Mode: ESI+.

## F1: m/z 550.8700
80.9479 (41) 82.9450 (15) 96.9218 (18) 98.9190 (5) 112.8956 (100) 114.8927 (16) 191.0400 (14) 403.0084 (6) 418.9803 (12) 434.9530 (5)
Likely inorganic or metal-containing ion. Eluted at 16 s.

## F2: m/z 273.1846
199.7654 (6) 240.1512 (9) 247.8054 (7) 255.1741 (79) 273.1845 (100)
[M+H]+ of C18H24O2; best candidate, uncertain: Galaxolidone, CC1COC(=O)c2cc3c(cc21)C(C)(C)C(C)C3(C)C. Eluted at 403 s.
Peak formulas, by exact mass: m/z 273.1845 C18H25O2+ precursor; m/z 255.1741 C18H23O+ (loss of H2O); m/z 240.1512 C17H20O+•
Chance of each structure for C18H24O2 [M+H]+: Galaxolidone, CC1COC(=O)c2cc3c(cc21)C(C)(C)C(C)C3(C)C, p=0.58; none of these, p=0.42

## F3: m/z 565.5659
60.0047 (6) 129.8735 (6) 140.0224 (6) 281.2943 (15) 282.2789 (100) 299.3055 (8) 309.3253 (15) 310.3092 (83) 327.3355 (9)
[M+H]+ of C36H72N2O2; probably N-[2-(hexadecanoylamino)ethyl]octadecanamide, CCCCCCCCCCCCCCCCCC(=O)NCCNC(=O)CCCCCCCCCCCCCCC or a near isomer. Likely class: Fatty Acyls. Eluted at 580 s.
Peak formulas, by exact mass: m/z 310.3092 C20H40NO+; m/z 309.3253 C20H41N2+; m/z 299.3055 C18H39N2O+; m/z 282.2789 C18H36NO+; m/z 281.2943 C18H37N2+
Chance of each structure for C36H72N2O2 [M+H]+: N-[2-(hexadecanoylamino)ethyl]octadecanamide, CCCCCCCCCCCCCCCCCC(=O)NCCNC(=O)CCCCCCCCCCCCCCC, p=0.73; none of these, p=0.27

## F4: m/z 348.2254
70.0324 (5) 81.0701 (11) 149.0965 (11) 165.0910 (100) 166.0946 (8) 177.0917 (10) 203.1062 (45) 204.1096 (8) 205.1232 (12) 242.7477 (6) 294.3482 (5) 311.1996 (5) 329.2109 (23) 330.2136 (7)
Tentative composition C21H31O4+. The selected precursor is its M+1 isotope peak. Eluted at 280 s.

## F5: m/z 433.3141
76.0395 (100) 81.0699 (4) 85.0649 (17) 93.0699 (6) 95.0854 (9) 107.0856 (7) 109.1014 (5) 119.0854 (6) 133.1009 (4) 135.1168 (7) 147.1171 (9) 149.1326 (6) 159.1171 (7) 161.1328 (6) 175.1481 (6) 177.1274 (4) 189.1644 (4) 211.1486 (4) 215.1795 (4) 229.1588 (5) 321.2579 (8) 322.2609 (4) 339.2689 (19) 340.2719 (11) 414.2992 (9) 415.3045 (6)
By mass alone: 161.1328 C12H17+, 159.1171 C12H15+, 149.1326 C11H17+, 147.1171 C11H15+, 135.1168 C10H15+, 119.0854 C9H11+, 109.1014 C8H13+, 107.0856 C8H11+, 95.0854 C7H11+, 93.0699 C7H9+, 85.0649 C5H9O+, 76.0395 C2H6NO2+. No formula scored well. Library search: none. Eluted at 271 s.

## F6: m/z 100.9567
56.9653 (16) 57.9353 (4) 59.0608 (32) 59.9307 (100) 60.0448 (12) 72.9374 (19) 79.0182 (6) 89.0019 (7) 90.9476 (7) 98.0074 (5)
No formula scored well. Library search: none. Eluted at 714 s.

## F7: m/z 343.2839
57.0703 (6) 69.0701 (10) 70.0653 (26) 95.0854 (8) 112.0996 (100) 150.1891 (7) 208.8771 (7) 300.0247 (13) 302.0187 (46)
By mass alone: 95.0854 C7H11+, 70.0653 C4H8N+, 69.0701 C5H9+, 57.0703 C4H9+. No formula scored well. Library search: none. Eluted at 436 s.

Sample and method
Source: Homo sapiens
Mass spectrometer: Q Exactive
Sample: time: Visit2; material: blood plasma; sampling clock time: 23:15; method: C18 positive mode Q Exactive; extract: methanol-water (4:1); clinical group: sleep deprivation
Study: ONR Primary - Human-Plasma
